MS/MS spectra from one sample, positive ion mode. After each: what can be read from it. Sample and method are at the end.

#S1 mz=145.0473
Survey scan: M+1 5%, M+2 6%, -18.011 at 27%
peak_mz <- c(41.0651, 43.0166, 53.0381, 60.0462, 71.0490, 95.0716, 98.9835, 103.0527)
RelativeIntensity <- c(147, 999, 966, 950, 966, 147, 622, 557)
assignment <- c(NA, "C2H3O+ (loss of C4H6O3)", "C4H5+ (loss of C2H4O4)", NA, "C4H7O+ (loss of C2H2O3)", NA, NA, NA)
ID: The ion is C6H9O4+. This scan alone may not settle the call. Confidence 0.96. Eluted at 269 s. Collision energy 20.

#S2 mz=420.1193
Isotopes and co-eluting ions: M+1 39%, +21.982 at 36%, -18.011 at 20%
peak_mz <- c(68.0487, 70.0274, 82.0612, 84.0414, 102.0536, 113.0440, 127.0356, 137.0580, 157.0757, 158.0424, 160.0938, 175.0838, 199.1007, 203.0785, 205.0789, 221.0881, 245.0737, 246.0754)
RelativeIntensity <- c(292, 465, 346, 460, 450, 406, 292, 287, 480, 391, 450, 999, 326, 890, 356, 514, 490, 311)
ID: By mass alone: 102.0536 C4H8NO2+, 70.0274 C3H4NO+. Eluted at 269 s. Collision energy 20.

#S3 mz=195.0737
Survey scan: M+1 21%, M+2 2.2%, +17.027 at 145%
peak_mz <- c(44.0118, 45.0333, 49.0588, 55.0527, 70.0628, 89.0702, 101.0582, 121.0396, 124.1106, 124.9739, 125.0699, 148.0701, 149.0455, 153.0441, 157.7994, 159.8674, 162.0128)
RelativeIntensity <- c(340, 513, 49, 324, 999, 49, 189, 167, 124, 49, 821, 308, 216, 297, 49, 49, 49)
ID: By mass alone: 55.0527 C4H7+, 45.0333 C2H5O+. Eluted at 269 s. Collision energy 20.

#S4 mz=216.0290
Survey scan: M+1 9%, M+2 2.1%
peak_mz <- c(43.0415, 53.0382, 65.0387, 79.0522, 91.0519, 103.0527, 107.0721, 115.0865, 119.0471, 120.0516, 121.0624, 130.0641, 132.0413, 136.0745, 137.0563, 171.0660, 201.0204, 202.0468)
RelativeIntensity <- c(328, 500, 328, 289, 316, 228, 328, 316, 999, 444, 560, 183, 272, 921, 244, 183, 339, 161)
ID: Tentative formulas, best first: C8H10NO4S+ 0.50. Top candidate: [M+H]+ of C8H9NO4S. Under C8H10NO4S+: peaks explained: 136.0745 C8H10NO+, 121.0624 C8H9O+, 119.0471 C8H7O+, 103.0527 C8H7+, 91.0519 C7H7+, 79.0522 C6H7+, 65.0387 C5H5+, 53.0382 C4H5+. Losses from the precursor: SO3 to 136.0745. Eluted at 269 s. Collision energy 20.

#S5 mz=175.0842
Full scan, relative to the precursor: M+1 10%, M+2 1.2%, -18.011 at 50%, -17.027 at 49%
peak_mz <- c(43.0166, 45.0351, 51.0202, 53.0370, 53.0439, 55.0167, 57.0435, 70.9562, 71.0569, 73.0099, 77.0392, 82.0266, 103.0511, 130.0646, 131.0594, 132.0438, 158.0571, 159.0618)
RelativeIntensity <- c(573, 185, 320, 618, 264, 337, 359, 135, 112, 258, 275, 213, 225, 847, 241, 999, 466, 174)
assignment <- c("C2H3O+ (loss of C8H8N2)", "C2H5O+ (loss of C8H6N2)", NA, "C4H5+ (loss of C6H6N2O)", NA, "C3H3O+ (loss of C7H8N2)", "C2H5N2+ (loss of C8H6O)", NA, NA, NA, "C6H5+ (loss of C4H6N2O)", "C4H4NO+ (loss of C6H7N)", NA, "C9H8N+ (loss of CH3NO)", "C8H7N2+ (loss of C2H4O)", "C8H6NO+ (loss of C2H5N)", NA, NA)
ID: Ion formula probably C10H11N2O+. This scan alone may not settle the call. Confidence 0.82. Eluted at 269 s. Collision energy 20.

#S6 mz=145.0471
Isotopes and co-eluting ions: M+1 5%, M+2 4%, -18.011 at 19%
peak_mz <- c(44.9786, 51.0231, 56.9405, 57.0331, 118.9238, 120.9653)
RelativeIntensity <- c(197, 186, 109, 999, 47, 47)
assignment <- c(NA, "C4H3+ (loss of C2H6O4)", NA, "C3H5O+ (loss of C3H4O3)", NA, NA)
ID: The ion is C6H9O4+. This scan alone may not settle the call. Confidence 0.97. Eluted at 269 s. Collision energy 20.

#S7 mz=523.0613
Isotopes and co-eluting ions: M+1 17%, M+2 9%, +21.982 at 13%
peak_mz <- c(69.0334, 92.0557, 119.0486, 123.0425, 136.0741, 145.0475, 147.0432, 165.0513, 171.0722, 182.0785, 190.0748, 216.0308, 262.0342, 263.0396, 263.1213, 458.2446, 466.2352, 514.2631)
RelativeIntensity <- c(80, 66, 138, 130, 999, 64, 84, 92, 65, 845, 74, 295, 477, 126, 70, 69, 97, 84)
assignment <- c("C4H5O+", NA, "C8H7O+", "C7H7O2+", "C8H10NO+", "C6H9O4+", "C9H7O2+", NA, NA, "C9H12NO3+", NA, "C8H10NO4S+", NA, NA, NA, NA, NA, NA)
ID: The ion is C18H23N2O12S2+. This scan alone may not settle the call. Confidence 0.97. Eluted at 269 s. Collision energy 20.
Candidates for C9H11NO6S [2M+H]+, with the chance of each: 0.30 tyrosine O-sulfate, NC(Cc1ccc(OS(=O)(=O)O)cc1)C(=O)O; 0.70 none of these

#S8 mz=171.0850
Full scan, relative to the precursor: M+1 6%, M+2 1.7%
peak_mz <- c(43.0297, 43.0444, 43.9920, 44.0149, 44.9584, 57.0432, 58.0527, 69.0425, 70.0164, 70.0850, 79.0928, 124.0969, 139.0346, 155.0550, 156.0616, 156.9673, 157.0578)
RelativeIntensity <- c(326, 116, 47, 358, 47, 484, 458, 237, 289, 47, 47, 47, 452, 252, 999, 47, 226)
assignment <- c(NA, NA, NA, NA, NA, "C2H5N2+ (loss of C4H6N2O2)", NA, "C3H5N2+ (loss of C3H6N2O2)", NA, NA, NA, NA, NA, "C5H7N4O2+ (loss of CH4)", NA, NA, NA)
ID: The ion is C6H11N4O2+. Class: Diazines. This scan alone may not settle the call. Confidence 0.97. Eluted at 270 s. Collision energy 20.

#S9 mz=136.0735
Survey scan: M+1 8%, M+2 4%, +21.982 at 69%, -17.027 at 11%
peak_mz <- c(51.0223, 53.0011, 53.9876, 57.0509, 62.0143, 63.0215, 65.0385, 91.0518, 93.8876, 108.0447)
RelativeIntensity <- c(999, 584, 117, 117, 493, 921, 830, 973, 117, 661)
assignment <- c("C4H3+ (loss of C4H7NO)", "C3HO+ (loss of C5H9N)", NA, NA, NA, "C5H3+ (loss of C3H7NO)", "C5H5+ (loss of C3H5NO)", NA, NA, "C6H6NO+ (loss of C2H4)")
ID: Ion formula probably C8H10NO+. Confidence 0.85. Eluted at 270 s. Collision energy 20.

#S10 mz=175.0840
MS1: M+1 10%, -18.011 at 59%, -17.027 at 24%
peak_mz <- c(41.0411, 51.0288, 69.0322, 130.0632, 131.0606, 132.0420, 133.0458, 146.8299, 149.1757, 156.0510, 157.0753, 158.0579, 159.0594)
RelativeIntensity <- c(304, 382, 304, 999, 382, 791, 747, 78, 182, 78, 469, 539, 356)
assignment <- c(NA, NA, "C4H5O+ (loss of C6H6N2)", "C9H8N+ (loss of CH3NO)", "C8H7N2+ (loss of C2H4O)", "C8H6NO+ (loss of C2H5N)", NA, NA, NA, NA, "C10H9N2+ (loss of H2O)", "C10H8NO+ (loss of NH3)", NA)
ID: Ion formula probably C10H11N2O+. May be an in-source fragment. Confidence 0.80. Eluted at 270 s. Collision energy 20.

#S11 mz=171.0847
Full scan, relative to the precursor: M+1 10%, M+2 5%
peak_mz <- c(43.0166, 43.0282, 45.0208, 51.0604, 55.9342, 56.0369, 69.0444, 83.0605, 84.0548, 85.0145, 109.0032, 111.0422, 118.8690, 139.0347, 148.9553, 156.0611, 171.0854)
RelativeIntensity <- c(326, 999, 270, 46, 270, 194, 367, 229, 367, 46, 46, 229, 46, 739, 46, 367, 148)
assignment <- c("C2H3O+ (loss of C4H8N4O)", NA, NA, NA, NA, NA, "C3H5N2+ (loss of C3H6N2O2)", "C4H7N2+ (loss of C2H4N2O2)", "C3H6N3+ (loss of C3H5NO2)", NA, NA, NA, NA, NA, NA, NA, "precursor")
ID: The ion is C6H11N4O2+. Class: Diazines. This scan alone may not settle the call. Confidence 0.96. Eluted at 270 s. Collision energy 20.

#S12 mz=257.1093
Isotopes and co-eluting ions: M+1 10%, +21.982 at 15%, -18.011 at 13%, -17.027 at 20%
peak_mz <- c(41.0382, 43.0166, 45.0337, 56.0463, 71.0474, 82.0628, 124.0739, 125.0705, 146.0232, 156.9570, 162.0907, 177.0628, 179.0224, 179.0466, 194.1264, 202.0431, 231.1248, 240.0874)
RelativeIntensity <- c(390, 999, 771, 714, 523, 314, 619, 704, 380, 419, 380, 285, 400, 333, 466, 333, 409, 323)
assignment <- c("C3H5+", "C2H3O+", "C2H5O+", NA, "C4H7O+ (loss of C7H10N2O4)", "C5H8N+ (loss of C6H9NO5)", "C7H10NO+ (loss of C4H7NO4)", "C6H9N2O+ (loss of C5H8O4)", NA, NA, "C10H12NO+ (loss of CH5NO4)", NA, NA, NA, NA, NA, NA, "C11H14NO5+ (loss of NH3)")
ID: Ion formula probably C11H17N2O5+. This scan alone may not settle the call. Confidence 0.71. Eluted at 270 s. Collision energy 20.
Candidates for C11H16N2O5 [M+H]+, with the chance of each: 0.28 1-(beta-Ribofuranosyl)-1,4-dihydronicotinamide, NC(=O)C1=CN(C2OC(CO)C(O)C2O)C=CC1; 0.05 NC(=O)C1=CN(C2OC(CO)C(O)C2O)CC=C1; 0.03 NC(=O)C1=CC=CN(C2OC(CO)C(O)C2O)C1; 0.64 none of these

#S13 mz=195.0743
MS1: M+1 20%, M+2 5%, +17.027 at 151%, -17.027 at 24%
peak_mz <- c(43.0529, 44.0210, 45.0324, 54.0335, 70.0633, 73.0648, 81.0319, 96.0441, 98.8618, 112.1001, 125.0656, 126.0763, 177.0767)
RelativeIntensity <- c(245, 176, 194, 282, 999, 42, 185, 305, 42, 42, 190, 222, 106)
assignment <- c("C3H7+ (loss of C6H4N2O3)", NA, "C2H5O+ (loss of C7H6N2O2)", "C3H4N+ (loss of C6H7NO3)", "C4H8N+ (loss of C5H3NO3)", NA, "C5H5O+ (loss of C4H6N2O2)", "C5H6NO+ (loss of C4H5NO2)", NA, NA, NA, NA, NA)
ID: Ion formula probably C9H11N2O3+. Another ion of the same compound would help confirm this. Confidence 0.69. Eluted at 270 s. Collision energy 20.

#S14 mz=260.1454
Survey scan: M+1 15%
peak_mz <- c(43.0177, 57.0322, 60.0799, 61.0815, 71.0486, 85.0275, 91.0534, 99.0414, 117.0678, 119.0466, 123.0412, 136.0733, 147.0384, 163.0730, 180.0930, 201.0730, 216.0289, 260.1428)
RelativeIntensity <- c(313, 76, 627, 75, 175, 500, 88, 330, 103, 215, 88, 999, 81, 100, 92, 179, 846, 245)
assignment <- c("C2H3O+", "C3H5O+", "C3H10N+", NA, "C4H7O+ (loss of C8H15NO4)", "C4H5O2+ (loss of C8H17NO3)", "C7H7+ (loss of C5H15NO5)", NA, "C9H9+ (loss of C3H13NO5)", "C8H7O+ (loss of C4H15NO4)", NA, "C8H10NO+ (loss of C4H12O4)", NA, "C10H11O2+ (loss of C2H11NO3)", NA, "C9H13O5+ (loss of C3H9N)", NA, NA)
ID: Tentatively the lipid CAR 5:1;O (C12H21NO5, [M+H]+). Confidence 0.67. Eluted at 270 s. Collision energy 20.

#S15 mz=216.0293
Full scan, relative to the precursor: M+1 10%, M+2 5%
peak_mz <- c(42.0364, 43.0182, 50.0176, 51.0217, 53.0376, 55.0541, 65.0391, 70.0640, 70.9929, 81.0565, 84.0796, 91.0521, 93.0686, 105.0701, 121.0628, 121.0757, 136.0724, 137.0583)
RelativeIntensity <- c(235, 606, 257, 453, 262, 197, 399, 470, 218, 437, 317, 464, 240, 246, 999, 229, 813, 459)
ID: Losses from the precursor: SO3 to 136.0724. By mass alone: 70.0640 C4H8N+, 65.0391 C5H5+, 43.0182 C2H3O+. Commonly read as 70.0640 (proline immonium), though other structures fit. Eluted at 270 s. Collision energy 20.

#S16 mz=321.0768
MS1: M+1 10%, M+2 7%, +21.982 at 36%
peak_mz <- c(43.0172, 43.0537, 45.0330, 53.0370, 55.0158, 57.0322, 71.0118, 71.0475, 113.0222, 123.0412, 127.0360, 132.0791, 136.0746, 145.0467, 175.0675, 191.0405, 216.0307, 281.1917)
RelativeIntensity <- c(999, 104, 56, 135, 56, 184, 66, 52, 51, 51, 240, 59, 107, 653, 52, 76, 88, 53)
assignment <- c("C2H3O+", "C3H7+", "C2H5O+", "C4H5+", "C3H3O+", "C3H5O+", "C3H3O2+", "C4H7O+", "C5H5O3+", NA, NA, NA, NA, NA, NA, NA, NA, NA)
ID: Ion C12H17O10+, likely [M+H]+ of C12H16O10; structure open. Confidence 0.79. Eluted at 270 s. Collision energy 20.

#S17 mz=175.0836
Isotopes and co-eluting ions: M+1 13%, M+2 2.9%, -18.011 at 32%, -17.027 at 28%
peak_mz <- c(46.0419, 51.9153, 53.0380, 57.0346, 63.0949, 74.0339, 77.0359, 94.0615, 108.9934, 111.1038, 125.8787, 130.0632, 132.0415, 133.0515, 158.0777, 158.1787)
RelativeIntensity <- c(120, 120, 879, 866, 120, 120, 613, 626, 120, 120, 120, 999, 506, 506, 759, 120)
assignment <- c(NA, NA, "C4H5+ (loss of C6H6N2O)", "C3H5O+ (loss of C7H6N2)", NA, NA, NA, NA, NA, NA, NA, "C9H8N+ (loss of CH3NO)", NA, NA, NA, NA)
ID: Ion formula probably C10H11N2O+. This scan alone may not settle the call. Confidence 0.77. Eluted at 271 s. Collision energy 20.
Candidates for C10H10N2O [M+H]+, with the chance of each: 0.12 6-Phenyl-2,3,4,5-tetrahydropyridazin-3-one, O=C1CCC(c2ccccc2)=NN1; 0.88 none of these

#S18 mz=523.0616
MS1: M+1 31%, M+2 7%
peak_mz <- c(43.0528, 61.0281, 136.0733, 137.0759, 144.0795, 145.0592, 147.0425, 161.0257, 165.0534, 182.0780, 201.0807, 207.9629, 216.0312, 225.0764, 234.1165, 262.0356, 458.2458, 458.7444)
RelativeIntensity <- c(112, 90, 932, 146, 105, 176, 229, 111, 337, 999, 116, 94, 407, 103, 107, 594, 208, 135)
assignment <- c("C3H7+", "C2H5O2+", "C8H10NO+", NA, "C10H10N+", "C5H9N2O3+", "C9H7O2+", "C6H9O3S+", "C9H9O3+", NA, NA, NA, "C8H10NO4S+", NA, NA, NA, NA, NA)
ID: The ion is C18H23N2O12S2+. This scan alone may not settle the call. Confidence 0.97. Eluted at 271 s. Collision energy 20.

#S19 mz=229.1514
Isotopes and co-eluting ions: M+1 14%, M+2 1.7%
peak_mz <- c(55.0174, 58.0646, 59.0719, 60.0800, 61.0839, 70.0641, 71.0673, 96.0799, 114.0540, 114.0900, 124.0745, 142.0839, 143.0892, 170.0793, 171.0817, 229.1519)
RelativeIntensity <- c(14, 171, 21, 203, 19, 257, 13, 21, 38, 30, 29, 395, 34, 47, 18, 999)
assignment <- c(NA, "C3H8N+ (loss of C8H13NO3)", NA, "C3H10N+ (loss of C8H11NO3)", NA, "C4H8N+ (loss of C7H13NO3)", NA, "C6H10N+ (loss of C5H11NO3)", "C5H8NO2+ (loss of C6H13NO)", "C6H12NO+ (loss of C5H9NO2)", "C7H10NO+ (loss of C4H11NO2)", "C7H12NO2+ (loss of C4H9NO)", NA, "C8H12NO3+ (loss of C3H9N)", NA, "precursor")
ID: Tentatively Tmap, CC(C(=O)N1CCCC1C(=O)[O-])[N+](C)(C)C (C11H21N2O3, [M]+). Class: Carboxylic acids and derivatives. Confidence 0.69. Eluted at 271 s. Collision energy 20.
Candidates for C11H20N2O3 [M]+, with the chance of each: 0.69 Tmap, CC(C(=O)N1CCCC1C(=O)[O-])[N+](C)(C)C; 0.31 none of these

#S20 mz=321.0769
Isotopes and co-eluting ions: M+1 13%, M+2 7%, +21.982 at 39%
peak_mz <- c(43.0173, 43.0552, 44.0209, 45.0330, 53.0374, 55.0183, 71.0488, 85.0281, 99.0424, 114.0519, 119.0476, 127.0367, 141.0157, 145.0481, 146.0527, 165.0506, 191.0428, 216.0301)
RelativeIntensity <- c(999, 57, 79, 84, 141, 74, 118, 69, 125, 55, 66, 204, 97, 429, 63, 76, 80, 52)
assignment <- c("C2H3O+", "C3H7+", NA, "C2H5O+", "C4H5+", "C3H3O+", "C4H7O+", "C4H5O2+", "C5H7O2+", NA, "C8H7O+", "C6H7O3+ (loss of C6H10O7)", "C6H5O4+ (loss of C6H12O6)", "C6H9O4+ (loss of C6H8O6)", NA, NA, NA, NA)
ID: Ion C12H17O10+, likely [M+H]+ of C12H16O10; structure open. Confidence 0.79. Eluted at 271 s. Collision energy 20.

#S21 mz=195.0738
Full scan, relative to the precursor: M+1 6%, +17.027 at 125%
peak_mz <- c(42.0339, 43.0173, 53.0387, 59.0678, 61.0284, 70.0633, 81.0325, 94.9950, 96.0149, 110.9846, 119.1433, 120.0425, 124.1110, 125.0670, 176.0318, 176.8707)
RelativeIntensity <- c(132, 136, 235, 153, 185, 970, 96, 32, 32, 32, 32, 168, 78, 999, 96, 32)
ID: Losses from the precursor: C2H5NO2 to 120.0425. By mass alone: 70.0633 C4H8N+, 61.0284 C2H5O2+, 43.0173 C2H3O+, 42.0339 C2H4N+. Commonly read as 70.0633 (proline immonium), though other structures fit. Eluted at 271 s. Collision energy 20.

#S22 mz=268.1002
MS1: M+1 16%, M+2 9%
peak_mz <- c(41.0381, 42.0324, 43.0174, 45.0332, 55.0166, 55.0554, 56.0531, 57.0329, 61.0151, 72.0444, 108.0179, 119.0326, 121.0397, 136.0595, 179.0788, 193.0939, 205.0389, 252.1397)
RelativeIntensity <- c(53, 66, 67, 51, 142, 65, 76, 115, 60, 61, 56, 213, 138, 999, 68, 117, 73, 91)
assignment <- c("C3H5+", "C2H4N+", "C2H3O+", "C2H5O+", "C3H3O+", "C4H7+", NA, "C3H5O+", NA, "C3H6NO+ (loss of C7H8N4O3)", "C4H2N3O+ (loss of C6H12N2O3)", "C4H7O4+ (loss of C6H7N5)", "C6H5N2O+ (loss of C4H9N3O3)", NA, NA, NA, NA, NA)
ID: Ion formula probably C10H14N5O4+. Class: Purine nucleosides. Confidence 0.69. Eluted at 271 s. Collision energy 20.
Candidates for C10H13N5O4 [M+H]+, with the chance of each: 0.25 Adenosine, Nc1ncnc2c1ncn2C1OC(CO)C(O)C1O; 0.75 none of these

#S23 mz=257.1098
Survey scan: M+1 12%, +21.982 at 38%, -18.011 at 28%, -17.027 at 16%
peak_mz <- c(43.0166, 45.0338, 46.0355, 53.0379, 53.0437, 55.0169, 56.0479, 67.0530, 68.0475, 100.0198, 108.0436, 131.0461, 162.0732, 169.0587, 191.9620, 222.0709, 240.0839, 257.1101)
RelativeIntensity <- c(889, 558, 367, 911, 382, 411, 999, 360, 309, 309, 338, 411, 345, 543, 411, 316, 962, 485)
assignment <- c("C2H3O+", "C2H5O+", NA, "C4H5+", NA, "C3H3O+", "C3H6N+", "C5H7+ (loss of C6H10N2O5)", "C4H6N+ (loss of C7H11NO5)", NA, "C6H6NO+ (loss of C5H11NO4)", "C4H7N2O3+ (loss of C7H10O2)", NA, "C7H9N2O3+ (loss of C4H8O2)", NA, NA, "C11H14NO5+ (loss of NH3)", "precursor")
ID: Ion formula probably C11H17N2O5+. This scan alone may not settle the call. Confidence 0.86. Eluted at 271 s. Collision energy 20.
Candidates for C11H16N2O5 [M+H]+, with the chance of each: 0.31 1-(beta-Ribofuranosyl)-1,4-dihydronicotinamide, NC(=O)C1=CN(C2OC(CO)C(O)C2O)C=CC1; 0.05 NC(=O)C1=CC=CN(C2OC(CO)C(O)C2O)C1; 0.04 NC(=O)C1=CN(C2OC(CO)C(O)C2O)CC=C1; 0.60 none of these

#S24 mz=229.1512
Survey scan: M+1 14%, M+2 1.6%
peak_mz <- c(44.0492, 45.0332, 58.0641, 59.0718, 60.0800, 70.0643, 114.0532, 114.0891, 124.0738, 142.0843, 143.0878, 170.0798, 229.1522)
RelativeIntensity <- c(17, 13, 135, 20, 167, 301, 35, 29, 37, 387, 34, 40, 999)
assignment <- c("C2H6N+ (loss of C9H15NO3)", NA, "C3H8N+ (loss of C8H13NO3)", NA, "C3H10N+ (loss of C8H11NO3)", "C4H8N+ (loss of C7H13NO3)", "C5H8NO2+ (loss of C6H13NO)", "C6H12NO+ (loss of C5H9NO2)", "C7H10NO+ (loss of C4H11NO2)", "C7H12NO2+ (loss of C4H9NO)", NA, "C8H12NO3+ (loss of C3H9N)", "precursor")
ID: Tentatively Tmap, CC(C(=O)N1CCCC1C(=O)[O-])[N+](C)(C)C (C11H21N2O3, [M]+). Class: Carboxylic acids and derivatives. Confidence 0.70. Eluted at 271 s. Collision energy 20.
Candidates for C11H20N2O3 [M]+, with the chance of each: 0.70 Tmap, CC(C(=O)N1CCCC1C(=O)[O-])[N+](C)(C)C; 0.30 none of these

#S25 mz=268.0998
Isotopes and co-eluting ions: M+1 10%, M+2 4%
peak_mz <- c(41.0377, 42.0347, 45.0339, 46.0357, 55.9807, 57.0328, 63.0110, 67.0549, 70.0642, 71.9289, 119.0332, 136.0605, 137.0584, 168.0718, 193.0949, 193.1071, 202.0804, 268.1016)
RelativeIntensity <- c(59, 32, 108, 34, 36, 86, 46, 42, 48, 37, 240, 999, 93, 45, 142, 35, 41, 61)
assignment <- c("C3H5+", NA, "C2H5O+", NA, NA, "C3H5O+", NA, "C5H7+", "C4H8N+ (loss of C6H6N4O4)", NA, NA, "C5H6N5+ (loss of C5H8O4)", NA, NA, NA, NA, "C7H12N3O4+ (loss of C3H2N2)", "precursor")
ID: Tentatively Adenosine, Nc1ncnc2c1ncn2C1OC(CO)C(O)C1O or a related isomer (C10H13N5O4, [M+H]+). Confidence 0.55. Eluted at 271 s. Collision energy 20.
Candidates for C10H13N5O4 [M+H]+, with the chance of each: 0.21 Adenosine, Nc1ncnc2c1ncn2C1OC(CO)C(O)C1O; 0.79 none of these

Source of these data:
Sample origin: Homo sapiens
Instrument: Bruker TIMS tof MS
Preparation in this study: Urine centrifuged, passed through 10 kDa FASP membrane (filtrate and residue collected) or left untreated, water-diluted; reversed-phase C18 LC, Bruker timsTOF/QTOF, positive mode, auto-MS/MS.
Sample: material: urine; extract: untreated raw urine; sample source: Urine; factor: Metabolite peak Area; chromatography: Reversed phase; Bruker Intensity Solo 1.8 C18-2 (2.1 × 100 mm 1.8 μm 90 Å)
Study: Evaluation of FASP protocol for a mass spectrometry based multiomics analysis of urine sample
